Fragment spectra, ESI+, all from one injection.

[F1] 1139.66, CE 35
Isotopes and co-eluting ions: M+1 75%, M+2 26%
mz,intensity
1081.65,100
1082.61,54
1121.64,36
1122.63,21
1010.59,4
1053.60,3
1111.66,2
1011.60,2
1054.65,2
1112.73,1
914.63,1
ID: [M+K]+ of C60H92N8O11; a weak lead is Aureobasidin A, CCC(C)C1NC(=O)C2CCCN2C(=O)C(Cc2ccccc2)N(C)C(=O)C(Cc2ccccc2)NC(=O)C(C(C)C)N(C)C(=O)C(C(C)CC)OC(=O)C(C(C)(C)O)N(C)C(=O)C(CC(C)C)NC(=O)C(C(C)C)N(C)C1=O or something close to it. Another ion of the same compound would help confirm this. Eluted at 55.6 min.

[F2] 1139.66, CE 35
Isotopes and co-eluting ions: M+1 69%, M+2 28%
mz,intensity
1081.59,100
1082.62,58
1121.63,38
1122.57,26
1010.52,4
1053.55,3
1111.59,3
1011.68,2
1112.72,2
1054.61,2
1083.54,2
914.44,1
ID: [M+K]+ of C60H92N8O11; a weak lead is Aureobasidin A, CCC(C)C1NC(=O)C2CCCN2C(=O)C(Cc2ccccc2)N(C)C(=O)C(Cc2ccccc2)NC(=O)C(C(C)C)N(C)C(=O)C(C(C)CC)OC(=O)C(C(C)(C)O)N(C)C(=O)C(CC(C)C)NC(=O)C(C(C)C)N(C)C1=O or something close to it. Another ion of the same compound would help confirm this. Eluted at 55.7 min.

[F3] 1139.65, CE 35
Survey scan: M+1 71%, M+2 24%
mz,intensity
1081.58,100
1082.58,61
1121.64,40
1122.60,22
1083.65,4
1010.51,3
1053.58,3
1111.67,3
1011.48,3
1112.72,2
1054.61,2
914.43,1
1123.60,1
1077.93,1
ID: [M+K]+ of C60H92N8O11; a weak lead is Aureobasidin A, CCC(C)C1NC(=O)C2CCCN2C(=O)C(Cc2ccccc2)N(C)C(=O)C(Cc2ccccc2)NC(=O)C(C(C)C)N(C)C(=O)C(C(C)CC)OC(=O)C(C(C)(C)O)N(C)C(=O)C(CC(C)C)NC(=O)C(C(C)C)N(C)C1=O or something close to it. Another ion of the same compound would help confirm this. Eluted at 55.7 min.

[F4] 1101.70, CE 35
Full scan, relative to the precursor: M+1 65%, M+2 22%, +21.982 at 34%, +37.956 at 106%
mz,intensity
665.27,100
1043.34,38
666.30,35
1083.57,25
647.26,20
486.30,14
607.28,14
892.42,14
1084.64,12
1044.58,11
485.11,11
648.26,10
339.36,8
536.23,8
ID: [M+H]+ of C60H92N8O11; a weak lead is Aureobasidin A, CCC(C)C1NC(=O)C2CCCN2C(=O)C(Cc2ccccc2)N(C)C(=O)C(Cc2ccccc2)NC(=O)C(C(C)C)N(C)C(=O)C(C(C)CC)OC(=O)C(C(C)(C)O)N(C)C(=O)C(CC(C)C)NC(=O)C(C(C)C)N(C)C1=O or something close to it. Eluted at 55.7 min.
Structure candidates for C60H92N8O11 [M+H]+, most likely first: Aureobasidin A, CCC(C)C1NC(=O)C2CCCN2C(=O)C(Cc2ccccc2)N(C)C(=O)C(Cc2ccccc2)NC(=O)C(C(C)C)N(C)C(=O)C(C(C)CC)OC(=O)C(C(C)(C)O)N(C)C(=O)C(CC(C)C)NC(=O)C(C(C)C)N(C)C1=O 0.57; something else 0.43

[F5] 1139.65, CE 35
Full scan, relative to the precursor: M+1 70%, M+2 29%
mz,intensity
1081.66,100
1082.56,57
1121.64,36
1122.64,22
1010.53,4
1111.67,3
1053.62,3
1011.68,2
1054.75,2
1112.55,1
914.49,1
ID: [M+K]+ of C60H92N8O11; a weak lead is Aureobasidin A, CCC(C)C1NC(=O)C2CCCN2C(=O)C(Cc2ccccc2)N(C)C(=O)C(Cc2ccccc2)NC(=O)C(C(C)C)N(C)C(=O)C(C(C)CC)OC(=O)C(C(C)(C)O)N(C)C(=O)C(CC(C)C)NC(=O)C(C(C)C)N(C)C1=O or something close to it. Another ion of the same compound would help confirm this. Eluted at 55.7 min.

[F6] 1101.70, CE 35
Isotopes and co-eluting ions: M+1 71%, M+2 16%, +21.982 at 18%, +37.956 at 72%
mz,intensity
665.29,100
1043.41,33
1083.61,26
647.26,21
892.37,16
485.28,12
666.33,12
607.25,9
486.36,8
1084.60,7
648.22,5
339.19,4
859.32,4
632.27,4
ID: [M+H]+ of C60H92N8O11; a weak lead is Aureobasidin A, CCC(C)C1NC(=O)C2CCCN2C(=O)C(Cc2ccccc2)N(C)C(=O)C(Cc2ccccc2)NC(=O)C(C(C)C)N(C)C(=O)C(C(C)CC)OC(=O)C(C(C)(C)O)N(C)C(=O)C(CC(C)C)NC(=O)C(C(C)C)N(C)C1=O or something close to it. A better scan would help confirm this. Eluted at 55.7 min.
Structure candidates for C60H92N8O11 [M+H]+, most likely first: Aureobasidin A, CCC(C)C1NC(=O)C2CCCN2C(=O)C(Cc2ccccc2)N(C)C(=O)C(Cc2ccccc2)NC(=O)C(C(C)C)N(C)C(=O)C(C(C)CC)OC(=O)C(C(C)(C)O)N(C)C(=O)C(CC(C)C)NC(=O)C(C(C)C)N(C)C1=O 0.52; CCC(C)C1OC(=O)C(C(C)(C)O)N(C)C(=O)C(CC(C)C)NC(=O)C(C(C)C)N(C)C(=O)C(CC(C)C)NC(=O)C2CCCN2C(=O)C(Cc2ccccc2)N(C)C(=O)C(Cc2ccccc2)NC(=O)C(C(C)C)N(C)C1=O 0.03; something else 0.45

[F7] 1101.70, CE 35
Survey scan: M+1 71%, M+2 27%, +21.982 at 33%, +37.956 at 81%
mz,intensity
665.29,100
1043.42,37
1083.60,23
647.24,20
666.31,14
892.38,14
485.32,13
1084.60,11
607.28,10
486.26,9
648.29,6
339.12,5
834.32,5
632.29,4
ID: [M+H]+ of C60H92N8O11; a weak lead is Aureobasidin A, CCC(C)C1NC(=O)C2CCCN2C(=O)C(Cc2ccccc2)N(C)C(=O)C(Cc2ccccc2)NC(=O)C(C(C)C)N(C)C(=O)C(C(C)CC)OC(=O)C(C(C)(C)O)N(C)C(=O)C(CC(C)C)NC(=O)C(C(C)C)N(C)C1=O or something close to it. Eluted at 55.8 min.
Structure candidates for C60H92N8O11 [M+H]+, most likely first: Aureobasidin A, CCC(C)C1NC(=O)C2CCCN2C(=O)C(Cc2ccccc2)N(C)C(=O)C(Cc2ccccc2)NC(=O)C(C(C)C)N(C)C(=O)C(C(C)CC)OC(=O)C(C(C)(C)O)N(C)C(=O)C(CC(C)C)NC(=O)C(C(C)C)N(C)C1=O 0.56; something else 0.44

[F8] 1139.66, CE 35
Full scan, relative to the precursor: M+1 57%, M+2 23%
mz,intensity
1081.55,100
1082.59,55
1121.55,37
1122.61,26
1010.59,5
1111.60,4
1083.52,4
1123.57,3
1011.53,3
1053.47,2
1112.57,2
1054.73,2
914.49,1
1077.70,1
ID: Ion formula probably C60H92KN8O11+. Another ion of the same compound would help confirm this. Eluted at 55.8 min.

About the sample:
Listed for the study as a whole: Arabidopsis thaliana, blank sample
Instrument: LTQ-FT (Thermo Fisher Scientific)
Sample metadata: organism: Arabidopsis thaliana; tissue: leaf; genotype: wild-type; ecotype: Col-0
Data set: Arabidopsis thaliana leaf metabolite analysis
